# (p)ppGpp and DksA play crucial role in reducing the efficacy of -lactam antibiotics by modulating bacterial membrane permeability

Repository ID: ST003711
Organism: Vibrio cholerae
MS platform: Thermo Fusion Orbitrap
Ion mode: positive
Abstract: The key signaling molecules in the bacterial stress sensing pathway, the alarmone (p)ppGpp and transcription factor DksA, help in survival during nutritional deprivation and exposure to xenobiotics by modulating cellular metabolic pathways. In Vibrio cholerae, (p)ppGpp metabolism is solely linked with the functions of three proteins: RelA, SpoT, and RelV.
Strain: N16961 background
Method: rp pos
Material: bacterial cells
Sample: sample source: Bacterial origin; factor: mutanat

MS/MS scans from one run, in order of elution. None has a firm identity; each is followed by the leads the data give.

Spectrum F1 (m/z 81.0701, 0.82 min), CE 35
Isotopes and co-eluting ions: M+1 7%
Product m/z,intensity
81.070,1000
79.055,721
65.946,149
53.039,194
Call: Composition C6H9+; not identified further.

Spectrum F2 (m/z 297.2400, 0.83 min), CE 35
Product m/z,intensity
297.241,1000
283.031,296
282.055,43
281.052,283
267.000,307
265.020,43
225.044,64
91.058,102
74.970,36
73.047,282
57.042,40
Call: Composition C16H34NaO3+; not identified further. This ion alone may not settle the call. Some main peaks are unassigned, so the spectrum may be mixed. The spectrum may be mixed.

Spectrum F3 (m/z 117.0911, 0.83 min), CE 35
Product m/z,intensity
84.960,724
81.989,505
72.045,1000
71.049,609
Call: Best ion formula, uncertain: C6H13O2+. Some main peaks are unassigned, so the spectrum may be mixed. The spectrum may be mixed.

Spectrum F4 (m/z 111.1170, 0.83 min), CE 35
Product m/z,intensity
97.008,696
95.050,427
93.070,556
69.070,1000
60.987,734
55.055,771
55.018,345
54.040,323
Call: Composition C8H15+; not identified further. The spectrum may be mixed.

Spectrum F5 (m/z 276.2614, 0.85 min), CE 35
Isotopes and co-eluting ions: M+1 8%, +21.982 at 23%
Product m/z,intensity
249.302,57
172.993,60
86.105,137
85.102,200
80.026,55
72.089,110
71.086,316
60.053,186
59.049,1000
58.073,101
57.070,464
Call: Ion C16H35O3+, likely [M+H]+ of C16H34O3; structure open. What was isolated is the M+1 isotope of that ion.

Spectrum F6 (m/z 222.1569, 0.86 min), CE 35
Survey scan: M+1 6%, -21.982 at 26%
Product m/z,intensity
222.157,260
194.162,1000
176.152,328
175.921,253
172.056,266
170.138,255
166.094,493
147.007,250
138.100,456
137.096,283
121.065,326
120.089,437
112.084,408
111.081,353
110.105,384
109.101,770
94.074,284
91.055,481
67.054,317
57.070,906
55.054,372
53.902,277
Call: Composition C14H21O2+; not identified further. What was isolated is the M+1 isotope of that ion.

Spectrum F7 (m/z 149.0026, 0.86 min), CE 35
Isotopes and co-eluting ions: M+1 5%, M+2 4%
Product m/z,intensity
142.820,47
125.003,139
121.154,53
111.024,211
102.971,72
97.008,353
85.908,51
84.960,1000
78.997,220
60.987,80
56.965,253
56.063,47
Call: Likely calcium adduct ion: CaC5H5N2O+.

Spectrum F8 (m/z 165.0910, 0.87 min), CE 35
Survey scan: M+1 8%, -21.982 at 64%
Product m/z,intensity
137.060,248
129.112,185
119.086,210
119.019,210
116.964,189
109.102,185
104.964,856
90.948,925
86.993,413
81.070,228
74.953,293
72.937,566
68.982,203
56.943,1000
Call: Best ion formula, uncertain: C10H13O2+. Some main peaks are unassigned, so the spectrum may be mixed.

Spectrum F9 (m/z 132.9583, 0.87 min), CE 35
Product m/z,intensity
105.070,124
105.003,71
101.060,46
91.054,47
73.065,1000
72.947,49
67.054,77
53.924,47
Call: Unassigned. The spectrum may be mixed.

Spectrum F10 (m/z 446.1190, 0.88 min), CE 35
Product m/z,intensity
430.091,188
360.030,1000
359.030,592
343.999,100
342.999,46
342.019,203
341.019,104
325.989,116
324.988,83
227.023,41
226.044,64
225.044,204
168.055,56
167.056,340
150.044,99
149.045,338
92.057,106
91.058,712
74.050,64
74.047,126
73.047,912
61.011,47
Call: Reads as siloxane background ion.

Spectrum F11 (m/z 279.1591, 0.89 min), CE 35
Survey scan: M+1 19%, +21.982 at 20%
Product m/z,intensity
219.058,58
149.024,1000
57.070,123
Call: [M+H]+ of C16H22O4; probably Dibutyl phthalate, CCCCOC(=O)c1ccccc1C(=O)OCCCC or a near isomer.
Ranked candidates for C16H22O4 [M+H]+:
- Dibutyl phthalate, CCCCOC(=O)c1ccccc1C(=O)OCCCC 82%
- Diisobutyl phthalate, CC(C)COC(=O)c1ccccc1C(=O)OCC(C)C 6%
- not listed 12%
Peak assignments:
- 149.024: C8H5O3+
- 57.070: C4H9+

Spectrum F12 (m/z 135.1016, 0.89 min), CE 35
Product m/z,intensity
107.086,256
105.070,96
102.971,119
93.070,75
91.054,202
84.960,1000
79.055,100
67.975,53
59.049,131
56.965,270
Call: Best ion formula, uncertain: C6H15O3+. Some main peaks are unassigned, so the spectrum may be mixed. The spectrum may be mixed.

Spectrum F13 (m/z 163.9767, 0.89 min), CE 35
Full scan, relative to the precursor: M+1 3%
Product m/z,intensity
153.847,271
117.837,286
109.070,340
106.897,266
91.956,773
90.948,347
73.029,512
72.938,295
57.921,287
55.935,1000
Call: Reads as inorganic or metal-containing ion.

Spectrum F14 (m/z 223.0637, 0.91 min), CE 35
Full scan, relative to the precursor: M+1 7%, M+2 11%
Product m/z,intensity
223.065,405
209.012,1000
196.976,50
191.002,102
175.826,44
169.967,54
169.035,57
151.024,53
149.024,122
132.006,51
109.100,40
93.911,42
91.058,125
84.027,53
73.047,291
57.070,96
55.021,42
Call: Reads as metal adduct ion.

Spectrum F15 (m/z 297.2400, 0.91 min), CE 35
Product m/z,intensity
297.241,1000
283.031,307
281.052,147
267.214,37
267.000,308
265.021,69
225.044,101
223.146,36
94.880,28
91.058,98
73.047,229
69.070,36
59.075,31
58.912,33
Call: Composition C16H34NaO3+; not identified further. This ion alone may not settle the call. Some main peaks are unassigned, so the spectrum may be mixed. The spectrum may be mixed.

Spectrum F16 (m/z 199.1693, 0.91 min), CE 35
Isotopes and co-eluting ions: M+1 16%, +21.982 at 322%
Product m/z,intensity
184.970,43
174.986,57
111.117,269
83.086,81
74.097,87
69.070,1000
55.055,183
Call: Ion C12H23O2+, likely [M+H]+ of C12H22O2; structure open.
Peak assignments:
- 111.117: C8H15+ (loss of C4H8O2)
- 83.086: C6H11+
- 69.070: C5H9+
- 55.055: C4H7+

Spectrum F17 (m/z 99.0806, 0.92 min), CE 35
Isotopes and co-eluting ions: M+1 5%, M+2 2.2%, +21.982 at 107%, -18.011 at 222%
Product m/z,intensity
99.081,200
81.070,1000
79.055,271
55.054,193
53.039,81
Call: Ion C6H11O+, likely [M+H]+ of C6H10O; structure open.
Ranked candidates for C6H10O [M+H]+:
- Cyclohexanone, O=C1CCCCC1 22%
- 3-methylcyclopentanone, CC1CCC(=O)C1 8%
- 4-hexen-3-one, CC=CC(=O)CC 7%
- not listed 63%
Peak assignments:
- 99.081: C6H11O+ precursor
- 81.070: C6H9+ (loss of H2O)
- 55.054: C4H7+ (loss of C2H4O)
- 53.039: C4H5+ (loss of C2H6O)

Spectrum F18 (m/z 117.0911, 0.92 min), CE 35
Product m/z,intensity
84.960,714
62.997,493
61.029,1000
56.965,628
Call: Ion C6H13O2+, likely [M+H]+ of C6H12O2; structure open. Some main peaks are unassigned, so the spectrum may be mixed. The spectrum may be mixed.

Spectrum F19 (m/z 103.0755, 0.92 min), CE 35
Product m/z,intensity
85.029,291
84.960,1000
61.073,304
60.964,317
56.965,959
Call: Best ion formula, uncertain: C5H11O2+. A better scan would help confirm this. Some main peaks are unassigned, so the spectrum may be mixed. The spectrum may be mixed.

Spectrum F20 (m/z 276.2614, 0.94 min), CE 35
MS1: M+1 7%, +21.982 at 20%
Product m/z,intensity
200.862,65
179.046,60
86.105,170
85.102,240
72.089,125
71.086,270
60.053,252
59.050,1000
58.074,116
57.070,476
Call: Ion C16H35O3+, likely [M+H]+ of C16H34O3; structure open. What was isolated is the M+1 isotope of that ion.

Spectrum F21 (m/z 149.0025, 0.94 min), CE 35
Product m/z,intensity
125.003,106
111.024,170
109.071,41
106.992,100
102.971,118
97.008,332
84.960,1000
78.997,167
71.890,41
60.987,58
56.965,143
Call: Likely calcium adduct ion: CaC5H5N2O+.

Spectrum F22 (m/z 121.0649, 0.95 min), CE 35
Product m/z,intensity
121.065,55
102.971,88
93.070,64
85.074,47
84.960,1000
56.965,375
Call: Best ion formula, uncertain: C8H9O+. The call may need more than this one scan. Some main peaks are unassigned, so the spectrum may be mixed. The spectrum may be mixed.
